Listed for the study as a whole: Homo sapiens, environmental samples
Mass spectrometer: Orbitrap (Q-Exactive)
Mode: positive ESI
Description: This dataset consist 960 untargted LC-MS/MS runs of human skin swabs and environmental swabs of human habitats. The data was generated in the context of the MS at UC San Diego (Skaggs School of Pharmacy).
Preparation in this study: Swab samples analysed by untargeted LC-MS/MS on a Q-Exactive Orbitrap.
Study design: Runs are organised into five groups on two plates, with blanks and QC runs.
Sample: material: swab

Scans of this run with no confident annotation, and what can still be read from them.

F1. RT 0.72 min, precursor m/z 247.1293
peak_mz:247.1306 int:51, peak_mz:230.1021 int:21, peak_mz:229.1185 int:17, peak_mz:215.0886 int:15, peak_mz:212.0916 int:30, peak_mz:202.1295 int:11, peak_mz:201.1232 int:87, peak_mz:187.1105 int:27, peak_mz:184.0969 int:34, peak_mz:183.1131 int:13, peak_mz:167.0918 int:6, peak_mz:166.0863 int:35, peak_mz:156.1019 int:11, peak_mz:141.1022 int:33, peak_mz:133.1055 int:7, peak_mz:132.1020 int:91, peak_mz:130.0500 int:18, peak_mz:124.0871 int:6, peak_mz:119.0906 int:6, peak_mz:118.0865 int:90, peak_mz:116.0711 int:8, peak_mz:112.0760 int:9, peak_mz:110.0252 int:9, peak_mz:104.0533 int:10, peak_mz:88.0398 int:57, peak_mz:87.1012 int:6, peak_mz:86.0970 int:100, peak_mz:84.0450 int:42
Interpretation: Likely formula C10H18N2O5 ([M+H]+, ion C10H19N2O5+). Class: Carboxylic acids and derivatives. (p = 0.99).
Structure candidates for C10H18N2O5 [M+H]+, most likely first: aspartylleucine, CC(C)CC(NC(=O)C(N)CC(=O)O)C(=O)O 0.30; Asp-Ile, CCC(C)C(NC(=O)C(N)CC(=O)O)C(=O)O 0.23; other 0.47
Fragment ions: 84.0450 C4H6NO+; 86.0970 C5H12N+; 88.0398 C3H6NO2+; 112.0760 C6H10NO+; 116.0711 C5H10NO2+; 118.0865 C5H12NO2+; 130.0500 C5H8NO3+; 132.1020 C6H14NO2+; 141.1022 C7H13N2O+; 156.1019 C8H14NO2+ (C2H5NO3 lost); 166.0863 C9H12NO2+ (CH7NO3 lost); 183.1131 C9H15N2O2+ (CH2O2 + H2O lost); 184.0969 C9H14NO3+ (CH5NO2 lost); 201.1232 C9H17N2O3+ (CH2O2 lost); 212.0916 C10H14NO4+ (H2O + NH3 lost); 229.1185 C10H17N2O4+ (H2O lost); 230.1021 C10H16NO5+ (NH3 lost); 247.1306 C10H19N2O5+ (precursor)

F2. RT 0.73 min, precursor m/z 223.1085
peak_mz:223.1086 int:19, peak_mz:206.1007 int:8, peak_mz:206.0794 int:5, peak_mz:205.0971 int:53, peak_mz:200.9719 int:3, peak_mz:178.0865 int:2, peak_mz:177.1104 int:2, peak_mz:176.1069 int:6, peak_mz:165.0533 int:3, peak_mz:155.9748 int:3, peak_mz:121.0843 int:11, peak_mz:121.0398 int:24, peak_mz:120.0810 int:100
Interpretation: Tentative composition C11H15N2O3+. (p = 0.68).
Structure candidates for C11H14N2O3 [M+H]+, most likely first: Glycyl-phenylalanine, NCC(=O)NC(Cc1ccccc1)C(=O)O 0.25; other 0.75
Fragment ions: 120.0810 C8H10N+; 121.0398 C6H5N2O+; 205.0971 C11H13N2O2+ (H2O lost); 223.1086 C11H15N2O3+ (precursor)

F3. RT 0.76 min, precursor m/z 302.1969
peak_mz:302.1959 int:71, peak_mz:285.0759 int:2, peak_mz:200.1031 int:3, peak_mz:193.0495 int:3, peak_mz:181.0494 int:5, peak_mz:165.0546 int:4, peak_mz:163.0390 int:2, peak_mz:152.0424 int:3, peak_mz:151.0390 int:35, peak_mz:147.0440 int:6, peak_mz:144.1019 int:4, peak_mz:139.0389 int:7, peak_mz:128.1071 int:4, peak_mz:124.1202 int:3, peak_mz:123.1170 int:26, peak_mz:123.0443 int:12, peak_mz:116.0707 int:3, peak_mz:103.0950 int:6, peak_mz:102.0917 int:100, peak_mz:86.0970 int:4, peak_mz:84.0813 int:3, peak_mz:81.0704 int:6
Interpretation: Likely CC1(C)CC(OC(=O)CCC(=O)O)CC(C)(C)N1CCO (C15H27NO5, [M+H]+). (p = 0.71).
Structure candidates for C15H27NO5 [M+H]+, most likely first: CC1(C)CC(OC(=O)CCC(=O)O)CC(C)(C)N1CCO 0.71; other 0.29
Fragment ions: 81.0704 C6H9+; 102.0917 C5H12NO+; 123.0443 C7H7O2+; 123.1170 C9H15+; 139.0389 C7H7O3+; 147.0440 C9H7O2+; 151.0390 C8H7O3+; 165.0546 C9H9O3+; 302.1959 C15H28NO5+ (precursor)

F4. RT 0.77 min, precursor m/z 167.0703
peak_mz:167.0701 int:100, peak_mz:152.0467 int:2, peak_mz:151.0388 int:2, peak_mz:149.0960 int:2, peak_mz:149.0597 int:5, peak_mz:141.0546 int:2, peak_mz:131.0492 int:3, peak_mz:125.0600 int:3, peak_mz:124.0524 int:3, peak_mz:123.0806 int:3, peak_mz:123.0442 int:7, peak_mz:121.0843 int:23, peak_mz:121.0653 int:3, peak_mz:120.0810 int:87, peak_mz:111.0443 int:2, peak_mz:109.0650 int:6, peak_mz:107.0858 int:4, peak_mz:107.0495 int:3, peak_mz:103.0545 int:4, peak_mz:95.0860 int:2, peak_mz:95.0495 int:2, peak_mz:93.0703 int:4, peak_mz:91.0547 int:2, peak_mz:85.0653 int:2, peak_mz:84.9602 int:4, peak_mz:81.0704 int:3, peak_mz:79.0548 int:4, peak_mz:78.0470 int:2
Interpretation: Small ions: 109.0650 C7H9O+.

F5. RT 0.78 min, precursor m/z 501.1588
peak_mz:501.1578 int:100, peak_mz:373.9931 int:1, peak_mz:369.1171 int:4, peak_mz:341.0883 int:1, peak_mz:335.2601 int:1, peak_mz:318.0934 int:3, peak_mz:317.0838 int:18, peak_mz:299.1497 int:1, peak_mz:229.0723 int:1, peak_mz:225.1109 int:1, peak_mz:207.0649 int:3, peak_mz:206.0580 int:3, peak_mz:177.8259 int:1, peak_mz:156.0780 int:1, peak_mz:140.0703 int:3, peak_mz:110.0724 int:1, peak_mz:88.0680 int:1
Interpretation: [M+Na]+ of C20H30O13; a weak lead is COc1cc(OC)c(OC2OC(COC3OCC(O)(CO)C3O)C(O)C(O)C2O)c(OC)c1 or something close to it. Class: Organooxygen compounds. (p = 0.50).
Fragment ions: 206.0580 C11H10O4+•; 207.0649 C11H11O4+; 225.1109 C10H18NaO4+; 299.1497 C15H23O6+; 317.0838 C11H18NaO9+; 341.0883 C15H17O9+; 369.1171 C15H22NaO9+; 501.1578 C20H30NaO13+ (precursor)

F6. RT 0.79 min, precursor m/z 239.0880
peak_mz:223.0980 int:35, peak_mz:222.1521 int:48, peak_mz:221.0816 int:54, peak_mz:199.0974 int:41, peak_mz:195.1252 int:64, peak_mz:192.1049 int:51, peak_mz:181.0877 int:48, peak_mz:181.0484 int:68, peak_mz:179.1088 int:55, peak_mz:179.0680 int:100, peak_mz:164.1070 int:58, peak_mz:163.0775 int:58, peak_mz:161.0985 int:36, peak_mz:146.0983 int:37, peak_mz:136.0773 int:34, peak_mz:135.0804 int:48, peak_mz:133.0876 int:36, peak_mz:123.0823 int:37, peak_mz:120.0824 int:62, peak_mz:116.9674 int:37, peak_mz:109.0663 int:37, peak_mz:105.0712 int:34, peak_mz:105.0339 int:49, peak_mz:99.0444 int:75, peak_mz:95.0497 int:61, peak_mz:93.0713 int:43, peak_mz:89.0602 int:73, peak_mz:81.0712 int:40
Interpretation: Precursor loses C2H4O2 to 179.0680. Small ions: 99.0444 C5H7O2+, 95.0497 C6H7O+, 89.0602 C4H9O2+.

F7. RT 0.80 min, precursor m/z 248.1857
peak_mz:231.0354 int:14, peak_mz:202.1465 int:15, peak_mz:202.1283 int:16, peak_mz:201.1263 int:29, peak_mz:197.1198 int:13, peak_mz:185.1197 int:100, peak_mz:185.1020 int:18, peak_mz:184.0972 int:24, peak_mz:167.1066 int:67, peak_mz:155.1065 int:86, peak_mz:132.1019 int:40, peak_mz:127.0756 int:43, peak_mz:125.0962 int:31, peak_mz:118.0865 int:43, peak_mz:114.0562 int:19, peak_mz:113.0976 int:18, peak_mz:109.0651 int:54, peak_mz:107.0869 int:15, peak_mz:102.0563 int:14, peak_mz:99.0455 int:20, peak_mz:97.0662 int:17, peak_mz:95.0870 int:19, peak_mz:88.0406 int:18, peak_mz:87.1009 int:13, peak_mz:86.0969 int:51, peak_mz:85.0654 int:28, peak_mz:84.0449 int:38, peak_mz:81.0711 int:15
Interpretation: Tentative composition C12H26NO4+.

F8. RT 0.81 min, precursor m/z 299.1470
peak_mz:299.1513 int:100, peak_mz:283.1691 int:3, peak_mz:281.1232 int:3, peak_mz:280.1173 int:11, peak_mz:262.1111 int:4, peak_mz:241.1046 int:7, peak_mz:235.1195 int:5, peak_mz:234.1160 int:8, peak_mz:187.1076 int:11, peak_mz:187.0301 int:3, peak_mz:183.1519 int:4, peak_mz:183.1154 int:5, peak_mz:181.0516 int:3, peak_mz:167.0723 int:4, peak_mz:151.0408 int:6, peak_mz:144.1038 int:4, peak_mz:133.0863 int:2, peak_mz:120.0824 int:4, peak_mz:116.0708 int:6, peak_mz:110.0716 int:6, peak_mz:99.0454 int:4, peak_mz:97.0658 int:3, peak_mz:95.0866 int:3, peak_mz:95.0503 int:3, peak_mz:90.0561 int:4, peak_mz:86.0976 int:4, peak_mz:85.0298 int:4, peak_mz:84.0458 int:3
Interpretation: Small ions: 133.0863 C6H13O3+, 116.0708 C5H10NO2+.
